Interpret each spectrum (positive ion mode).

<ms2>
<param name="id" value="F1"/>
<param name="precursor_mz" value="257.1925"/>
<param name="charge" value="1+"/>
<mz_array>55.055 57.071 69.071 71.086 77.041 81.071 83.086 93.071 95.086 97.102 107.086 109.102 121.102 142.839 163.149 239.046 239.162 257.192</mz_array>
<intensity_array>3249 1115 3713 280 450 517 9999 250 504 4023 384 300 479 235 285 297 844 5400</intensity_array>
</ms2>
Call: Low-mass fragments fit 97.102 C7H13+, 95.086 C7H11+. It comes off at 872 s.

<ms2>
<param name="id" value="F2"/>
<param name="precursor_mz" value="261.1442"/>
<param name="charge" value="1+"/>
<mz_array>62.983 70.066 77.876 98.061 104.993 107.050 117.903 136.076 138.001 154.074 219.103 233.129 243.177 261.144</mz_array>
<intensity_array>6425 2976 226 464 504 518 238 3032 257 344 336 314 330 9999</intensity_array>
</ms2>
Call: Low-mass fragments fit 98.061 C5H8NO+. It comes off at 872 s.

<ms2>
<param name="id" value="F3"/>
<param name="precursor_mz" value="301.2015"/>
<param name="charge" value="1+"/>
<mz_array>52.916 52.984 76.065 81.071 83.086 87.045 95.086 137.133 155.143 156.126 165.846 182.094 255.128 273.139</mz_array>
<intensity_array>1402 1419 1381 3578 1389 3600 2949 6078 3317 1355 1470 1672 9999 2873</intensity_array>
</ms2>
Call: Precursor loses C6H10O4 to 155.143. Low-mass fragments fit 137.133 C10H17+, 95.086 C7H11+, 87.045 C4H7O2+. It comes off at 873 s.

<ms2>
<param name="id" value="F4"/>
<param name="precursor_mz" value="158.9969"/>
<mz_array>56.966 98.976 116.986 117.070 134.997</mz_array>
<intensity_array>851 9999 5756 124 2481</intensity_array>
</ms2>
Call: Likely inorganic or metal-containing ion. Estimated probability 0.80. It comes off at 873 s.

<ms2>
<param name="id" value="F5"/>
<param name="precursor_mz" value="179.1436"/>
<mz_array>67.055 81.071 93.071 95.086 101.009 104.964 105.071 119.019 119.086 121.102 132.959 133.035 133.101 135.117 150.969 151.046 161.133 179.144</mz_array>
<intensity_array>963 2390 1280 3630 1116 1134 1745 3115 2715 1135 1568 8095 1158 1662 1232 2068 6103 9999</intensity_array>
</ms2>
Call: Composition C12H19O+; not identified further. Estimated probability 1.00. It comes off at 875 s.
Assigned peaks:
- 179.144 precursor
- 161.133 C12H17+ (loss of H2O)
- 135.117 C10H15+ (loss of C2H4O)
- 133.101 C10H13+ (loss of C2H6O)
- 121.102 C9H13+ (loss of C3H6O)
- 119.086 C9H11+ (loss of C3H8O)
- 105.071 C8H9+ (loss of C4H10O)
- 95.086 C7H11+ (loss of C5H8O)
- 93.071 C7H9+ (loss of C5H10O)
- 81.071 C6H9+ (loss of C6H10O)
- 67.055 C5H7+ (loss of C7H12O)

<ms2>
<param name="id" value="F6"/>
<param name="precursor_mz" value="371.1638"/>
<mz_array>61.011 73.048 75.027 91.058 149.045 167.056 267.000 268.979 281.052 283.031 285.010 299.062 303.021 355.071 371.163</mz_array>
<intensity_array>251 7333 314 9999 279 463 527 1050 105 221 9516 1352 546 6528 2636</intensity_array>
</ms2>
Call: Likely siloxane background ion. Estimated probability 0.95. It comes off at 876 s.

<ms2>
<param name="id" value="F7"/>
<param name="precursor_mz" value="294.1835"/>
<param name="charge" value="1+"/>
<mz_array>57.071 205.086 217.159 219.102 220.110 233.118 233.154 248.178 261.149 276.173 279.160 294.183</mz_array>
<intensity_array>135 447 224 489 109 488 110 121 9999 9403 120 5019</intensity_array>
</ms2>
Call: Ranked ion formulas (unconfirmed): C18H25NNaO+, score 0.08. Precursor loses H2O to 276.173. It comes off at 876 s.

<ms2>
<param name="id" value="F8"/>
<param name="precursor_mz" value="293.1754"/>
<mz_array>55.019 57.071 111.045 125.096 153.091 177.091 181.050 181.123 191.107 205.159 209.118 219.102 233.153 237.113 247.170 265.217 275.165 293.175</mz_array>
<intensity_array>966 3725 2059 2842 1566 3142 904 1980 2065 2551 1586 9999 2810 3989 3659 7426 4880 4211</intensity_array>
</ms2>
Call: Ion C17H25O4+, likely [M+H]+ of C17H24O4; structure open. Estimated probability 0.79. It comes off at 878 s.
Assigned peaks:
- 293.175 precursor
- 275.165 C17H23O3+ (loss of H2O)
- 247.170 C16H23O2+ (loss of CH2O2)
- 237.113 C13H17O4+ (loss of C4H8)
- 219.102 C13H15O3+ (loss of C4H10O)
- 209.118 C12H17O3+ (loss of C5H8O)
- 205.159 C14H21O+ (loss of C3H4O3)
- 191.107 C12H15O2+ (loss of C5H10O2)
- 181.123 C11H17O2+ (loss of C6H8O2)
- 181.050 C9H9O4+ (loss of C8H16)
- 177.091 C11H13O2+ (loss of C6H12O2)
- 153.091 C9H13O2+ (loss of C8H12O2)
- 125.096 C8H13O+ (loss of C9H12O3)
- 111.045 C6H7O2+ (loss of C11H18O2)
- 57.071 C4H9+
- 55.019 C3H3O+

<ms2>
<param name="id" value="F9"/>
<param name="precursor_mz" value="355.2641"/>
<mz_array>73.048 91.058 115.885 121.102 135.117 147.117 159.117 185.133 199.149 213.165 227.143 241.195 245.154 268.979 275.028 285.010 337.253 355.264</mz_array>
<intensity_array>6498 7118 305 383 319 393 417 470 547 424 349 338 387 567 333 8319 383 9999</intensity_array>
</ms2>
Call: Likely siloxane background ion. Estimated probability 0.95. It comes off at 885 s.

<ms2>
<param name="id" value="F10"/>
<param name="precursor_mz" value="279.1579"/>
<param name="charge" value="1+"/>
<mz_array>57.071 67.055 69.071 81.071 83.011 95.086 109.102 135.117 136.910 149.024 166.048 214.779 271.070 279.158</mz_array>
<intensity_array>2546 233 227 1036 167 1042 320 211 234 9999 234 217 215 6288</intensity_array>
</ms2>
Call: Best ion formula, uncertain: C14H24NaO4+. This spectrum alone may not be enough to confirm it. It comes off at 887 s.

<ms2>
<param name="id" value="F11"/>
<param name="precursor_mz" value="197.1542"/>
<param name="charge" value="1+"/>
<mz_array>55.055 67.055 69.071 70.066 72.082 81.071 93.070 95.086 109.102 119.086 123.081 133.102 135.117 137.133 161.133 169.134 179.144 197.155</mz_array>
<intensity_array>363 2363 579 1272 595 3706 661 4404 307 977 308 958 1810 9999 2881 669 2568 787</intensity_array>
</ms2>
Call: Precursor loses H2O to 179.144, 2 H2O to 161.133, C2H4O2 to 137.133. Low-mass fragments fit 169.134 C9H17N2O+, 137.133 C10H17+, 135.117 C10H15+, 95.086 C7H11+, 93.070 C7H9+, 81.071 C6H9+. It comes off at 888 s.

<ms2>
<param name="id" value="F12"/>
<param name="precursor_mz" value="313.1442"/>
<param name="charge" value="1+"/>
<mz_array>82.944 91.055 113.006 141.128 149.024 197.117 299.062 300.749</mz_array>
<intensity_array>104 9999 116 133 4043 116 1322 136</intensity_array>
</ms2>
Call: Likely Benzyl butyl phthalate, CCCCOC(=O)c1ccccc1C(=O)OCc1ccccc1 or a close isomer (C19H20O4, [M+H]+). Likely class: Benzene and substituted derivatives. Estimated probability 0.82. It comes off at 892 s.
Possible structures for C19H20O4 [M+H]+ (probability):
- Benzyl butyl phthalate, CCCCOC(=O)c1ccccc1C(=O)OCc1ccccc1, p=82%
- not listed, p=18%
Assigned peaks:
- 149.024 C8H5O3+ (loss of C11H16O)
- 91.055 C7H7+

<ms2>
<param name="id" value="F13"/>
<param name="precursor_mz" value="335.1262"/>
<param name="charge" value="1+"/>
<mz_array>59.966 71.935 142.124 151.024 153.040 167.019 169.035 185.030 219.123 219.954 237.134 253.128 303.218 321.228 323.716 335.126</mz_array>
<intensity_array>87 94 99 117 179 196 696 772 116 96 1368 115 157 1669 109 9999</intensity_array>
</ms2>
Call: Composition C19H20NaO4+; not identified further. Another ion of the same compound would help confirm this. It comes off at 893 s.

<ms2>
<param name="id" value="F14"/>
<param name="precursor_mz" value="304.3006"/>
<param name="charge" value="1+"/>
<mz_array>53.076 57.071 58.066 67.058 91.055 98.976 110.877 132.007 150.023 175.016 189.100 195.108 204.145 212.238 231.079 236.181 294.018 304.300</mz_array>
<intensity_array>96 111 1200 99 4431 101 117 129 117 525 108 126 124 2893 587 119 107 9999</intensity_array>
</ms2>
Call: Likely Benzododecinium, CCCCCCCCCCCC[N+](C)(C)Cc1ccccc1 or a close isomer (C21H38N, [M]+). Likely class: Benzene and substituted derivatives. Estimated probability 0.84. It comes off at 894 s.
Possible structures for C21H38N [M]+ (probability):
- Benzododecinium, CCCCCCCCCCCC[N+](C)(C)Cc1ccccc1, p=84%
- not listed, p=16%
Assigned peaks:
- 304.300 precursor
- 212.238 C14H30N+ (loss of C7H8)
- 91.055 C7H7+
- 58.066 C3H8N+

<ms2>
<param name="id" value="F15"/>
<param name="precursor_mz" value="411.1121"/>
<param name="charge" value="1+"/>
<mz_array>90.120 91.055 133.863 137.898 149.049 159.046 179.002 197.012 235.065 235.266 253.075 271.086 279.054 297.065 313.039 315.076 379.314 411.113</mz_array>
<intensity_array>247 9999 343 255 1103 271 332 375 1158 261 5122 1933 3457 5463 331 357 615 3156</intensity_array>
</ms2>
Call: Ranked ion formulas (unconfirmed): C19H23O8S+, score 0.60. The first would be C19H22O8S as [M+H]+. If C19H23O8S+: main product ions: 297.065 C10H17O8S+, 279.054 C10H15O7S+, 253.075 C9H17O6S+, 235.065 C9H15O5S+, 91.055 C7H7+. It comes off at 895 s.

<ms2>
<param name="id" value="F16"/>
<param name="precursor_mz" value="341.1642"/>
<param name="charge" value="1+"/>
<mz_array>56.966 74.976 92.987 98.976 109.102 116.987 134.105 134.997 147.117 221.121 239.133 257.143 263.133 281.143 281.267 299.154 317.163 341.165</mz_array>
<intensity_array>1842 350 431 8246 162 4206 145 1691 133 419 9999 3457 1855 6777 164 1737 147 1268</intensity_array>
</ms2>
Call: Likely calcium adduct ion: CaC16H29O5+. Estimated probability 0.50. It comes off at 901 s.

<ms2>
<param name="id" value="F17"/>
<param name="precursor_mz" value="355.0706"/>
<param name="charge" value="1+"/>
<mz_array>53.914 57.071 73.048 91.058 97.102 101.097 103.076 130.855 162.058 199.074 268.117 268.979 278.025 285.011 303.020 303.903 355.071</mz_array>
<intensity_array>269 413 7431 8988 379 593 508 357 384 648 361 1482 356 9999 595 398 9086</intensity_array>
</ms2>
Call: Likely siloxane background ion. Estimated probability 0.95. It comes off at 901 s.

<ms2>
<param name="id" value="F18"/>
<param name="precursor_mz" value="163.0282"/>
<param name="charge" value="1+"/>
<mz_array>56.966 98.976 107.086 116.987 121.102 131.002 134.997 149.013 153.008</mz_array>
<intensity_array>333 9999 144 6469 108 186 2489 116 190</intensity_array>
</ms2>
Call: Likely inorganic or metal-containing ion. Estimated probability 0.80. It comes off at 901 s.

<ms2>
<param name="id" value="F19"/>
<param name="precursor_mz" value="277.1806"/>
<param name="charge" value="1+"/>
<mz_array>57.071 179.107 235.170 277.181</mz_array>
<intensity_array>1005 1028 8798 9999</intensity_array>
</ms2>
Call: [M+H]+ of C17H24O3; a weak lead is (2,6-ditert-butyl-4-formylphenyl) acetate, CC(=O)Oc1c(C(C)(C)C)cc(C=O)cc1C(C)(C)C or something close to it. Estimated probability 0.51. It comes off at 904 s.
Possible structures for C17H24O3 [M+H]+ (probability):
- (2,6-ditert-butyl-4-formylphenyl) acetate, CC(=O)Oc1c(C(C)(C)C)cc(C=O)cc1C(C)(C)C, p=35%
- (2,4-ditert-butyl-6-formylphenyl) acetate, CC(=O)Oc1c(C=O)cc(C(C)(C)C)cc1C(C)(C)C, p=5%
- (3,6-ditert-butyl-2-formylphenyl) acetate, CC(=O)Oc1c(C(C)(C)C)ccc(C(C)(C)C)c1C=O, p=3%
- CC(=O)OC=C1C=C(C(C)(C)C)C(=O)C(C(C)(C)C)=C1, p=3%
- not listed, p=54%
Assigned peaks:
- 277.181 precursor
- 235.170 C15H23O2+ (loss of C2H2O)
- 179.107 C11H15O2+ (loss of C6H10O)
- 57.071 C4H9+

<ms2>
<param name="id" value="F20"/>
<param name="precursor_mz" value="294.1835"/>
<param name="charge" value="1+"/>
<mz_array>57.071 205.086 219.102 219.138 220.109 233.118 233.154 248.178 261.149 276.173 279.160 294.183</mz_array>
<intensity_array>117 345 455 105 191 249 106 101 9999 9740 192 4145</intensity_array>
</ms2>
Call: Ranked ion formulas (unconfirmed): C13H29NO4P+, score 0.09. Precursor loses H2O to 276.173. It comes off at 904 s.

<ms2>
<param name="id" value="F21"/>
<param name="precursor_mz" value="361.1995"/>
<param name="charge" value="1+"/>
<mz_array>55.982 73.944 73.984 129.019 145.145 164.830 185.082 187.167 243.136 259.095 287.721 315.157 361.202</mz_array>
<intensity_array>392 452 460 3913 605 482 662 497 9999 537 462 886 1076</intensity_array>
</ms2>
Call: Best ion formula, uncertain: C19H30NaO5+. Another ion of the same compound would help confirm this. Estimated probability 0.88. It comes off at 905 s.
Assigned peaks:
- 361.202 precursor
- 315.157 C17H24NaO4+ (loss of C2H6O)
- 259.095 C13H16NaO4+ (loss of C6H14O)
- 243.136 C14H20NaO2+ (loss of C5H10O3)
- 185.082 C9H13O4+ (loss of C10H17NaO)
- 129.019 C5H5O4+

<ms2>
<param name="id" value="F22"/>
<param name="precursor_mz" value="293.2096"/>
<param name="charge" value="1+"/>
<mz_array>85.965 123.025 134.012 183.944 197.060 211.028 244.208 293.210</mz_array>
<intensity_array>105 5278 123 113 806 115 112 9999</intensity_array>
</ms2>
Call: Composition C16H30NaO3+; not identified further. Another ion of the same compound would help confirm this. It comes off at 908 s.

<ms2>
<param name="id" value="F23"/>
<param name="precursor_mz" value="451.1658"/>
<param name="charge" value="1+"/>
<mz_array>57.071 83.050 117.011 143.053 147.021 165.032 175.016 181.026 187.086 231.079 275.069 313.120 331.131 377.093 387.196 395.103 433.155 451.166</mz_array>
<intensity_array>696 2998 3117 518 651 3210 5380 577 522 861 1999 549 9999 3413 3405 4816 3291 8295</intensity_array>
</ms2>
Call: Best ion formula, uncertain: C19H33O8P2+. Estimated probability 0.61. It comes off at 909 s.
Assigned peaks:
- 451.166 precursor
- 433.155 C19H31O7P2+ (loss of H2O)
- 395.103 C15H25O8P2+ (loss of C4H8)
- 377.093 C15H23O7P2+ (loss of C4H10O)
- 231.079 C10H16O4P+
- 181.026 C5H10O5P+
- 175.016 C6H8O4P+
- 165.032 C5H10O4P+
- 147.021 C5H8O3P+
- 83.050 C5H7O+
- 57.071 C4H9+

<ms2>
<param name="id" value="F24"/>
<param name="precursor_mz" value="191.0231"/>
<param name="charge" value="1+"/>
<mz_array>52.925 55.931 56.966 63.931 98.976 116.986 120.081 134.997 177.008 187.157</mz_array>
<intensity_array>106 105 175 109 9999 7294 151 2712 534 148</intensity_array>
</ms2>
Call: Likely calcium adduct ion: CaC5H11O5+. Estimated probability 0.88. It comes off at 911 s.

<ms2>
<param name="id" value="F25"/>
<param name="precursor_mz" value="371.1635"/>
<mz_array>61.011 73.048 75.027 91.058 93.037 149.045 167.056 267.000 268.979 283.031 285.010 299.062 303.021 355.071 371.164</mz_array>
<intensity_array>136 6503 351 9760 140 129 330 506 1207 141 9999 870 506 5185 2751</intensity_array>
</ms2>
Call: Likely siloxane background ion. Estimated probability 0.95. It comes off at 917 s.

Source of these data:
Sample origin: Pseudomonas frederiksbergensis
Mass spectrometer: Q Exactive
Preparation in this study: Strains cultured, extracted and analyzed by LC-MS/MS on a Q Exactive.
Strain: OS210
Project: Tiny Earth JGI strains Batch 1
Repository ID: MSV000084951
